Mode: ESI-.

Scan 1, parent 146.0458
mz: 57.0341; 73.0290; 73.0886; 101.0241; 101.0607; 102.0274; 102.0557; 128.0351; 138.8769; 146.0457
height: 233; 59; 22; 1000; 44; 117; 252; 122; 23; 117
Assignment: [M-H]- of C5H9NO4; a weak lead is glutamic acid, NC(CCC(=O)O)C(=O)O or something close to it. (p = 0.55) The spectrum may be mixed. Eluted at 270 s. Collision energy 25.
Peak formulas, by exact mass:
  146.0457 C5H8NO4- (precursor)
  128.0351 C5H6NO3- loss of H2O
  102.0557 C4H8NO2- loss of CO2
  101.0241 C4H5O3- loss of CH3NO
  73.0290 C3H5O2- loss of C2H3NO2
  57.0341 C3H5O- loss of C2H3NO3
Chance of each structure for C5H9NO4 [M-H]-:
  glutamic acid, NC(CCC(=O)O)C(=O)O (0.34)
  5-amino-4-hydroxy-5-oxopentanoic acid, NC(=O)C(O)CCC(=O)O (in silico) (0.04)
  threo-beta-Methylaspartic acid, CC(C(=O)O)C(N)C(=O)O (0.04)
  4-amino-3-hydroxy-2-methyl-4-oxobutanoic acid, CC(C(=O)O)C(O)C(N)=O (in silico) (0.03)
  something else (0.55)

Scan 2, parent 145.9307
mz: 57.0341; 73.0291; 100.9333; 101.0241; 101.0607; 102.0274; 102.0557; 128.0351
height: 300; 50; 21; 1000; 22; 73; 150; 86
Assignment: No annotation. The spectrum may be mixed. Eluted at 278 s. Collision energy 25.

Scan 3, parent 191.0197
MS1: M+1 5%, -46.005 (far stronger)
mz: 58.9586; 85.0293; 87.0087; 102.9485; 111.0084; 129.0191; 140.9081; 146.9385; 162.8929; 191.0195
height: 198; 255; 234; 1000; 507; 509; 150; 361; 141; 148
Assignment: The ion is C6H7O7-. Some main peaks are unassigned, so the spectrum may be mixed. Eluted at 279 s. Collision energy 25.

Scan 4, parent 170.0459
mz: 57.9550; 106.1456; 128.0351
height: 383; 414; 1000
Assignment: Ion C7H8NO4-, likely [M-H]- of C7H9NO4; structure open. (p = 0.72). Eluted at 289 s. Collision energy 25.
Peak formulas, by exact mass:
  128.0351 C5H6NO3- loss of C2H2O
Chance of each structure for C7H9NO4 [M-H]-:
  1-acetyl-5-oxopyrrolidine-2-carboxylic acid, CC(=O)N1C(=O)CCC1C(=O)O (0.10)
  4-acetyl-6-methylmorpholine-2,5-dione, CC(=O)N1CC(=O)OC(C)C1=O (0.03)
  something else (0.87)

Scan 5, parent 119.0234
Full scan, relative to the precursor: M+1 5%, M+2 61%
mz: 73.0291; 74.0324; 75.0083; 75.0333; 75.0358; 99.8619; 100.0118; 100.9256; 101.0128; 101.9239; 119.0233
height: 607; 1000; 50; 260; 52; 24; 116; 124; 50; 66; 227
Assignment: Unknown. Eluted at 292 s. Collision energy 25.

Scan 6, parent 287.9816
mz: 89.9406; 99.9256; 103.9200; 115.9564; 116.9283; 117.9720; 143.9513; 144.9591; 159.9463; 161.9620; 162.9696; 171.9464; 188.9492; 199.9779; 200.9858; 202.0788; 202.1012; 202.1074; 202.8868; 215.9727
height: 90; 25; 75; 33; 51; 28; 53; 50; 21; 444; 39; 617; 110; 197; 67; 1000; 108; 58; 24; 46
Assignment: Likely inorganic or metal-containing ion. (p = 0.80) The spectrum may be mixed. Eluted at 296 s. Collision energy 25.

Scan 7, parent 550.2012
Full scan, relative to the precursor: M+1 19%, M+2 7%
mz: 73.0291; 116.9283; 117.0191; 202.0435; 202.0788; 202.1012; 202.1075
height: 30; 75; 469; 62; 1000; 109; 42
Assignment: Ranked ion formulas (unconfirmed): C29H32N3O6S- 0.11. Eluted at 298 s. Collision energy 25.

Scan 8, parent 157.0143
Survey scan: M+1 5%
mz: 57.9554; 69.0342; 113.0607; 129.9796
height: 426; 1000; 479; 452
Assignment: Ion C6H5O5-, likely [M-H]- of C6H6O5; structure open. Eluted at 308 s. Collision energy 25.

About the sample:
Organism: Homo sapiens
Acquired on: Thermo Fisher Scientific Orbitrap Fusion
Run details: extract: methanol; material: infant stool; clinical group: maternal vitamin D sufficient (25-D >45 ng/mL); vitamin d status: High; sample source: Infant Stool MS Ionization; chromatography: Reversed phase; Phenomenex Luna C18 (100 mm x 1 mm, 3-micron, 100 angstrom Pore)
Title: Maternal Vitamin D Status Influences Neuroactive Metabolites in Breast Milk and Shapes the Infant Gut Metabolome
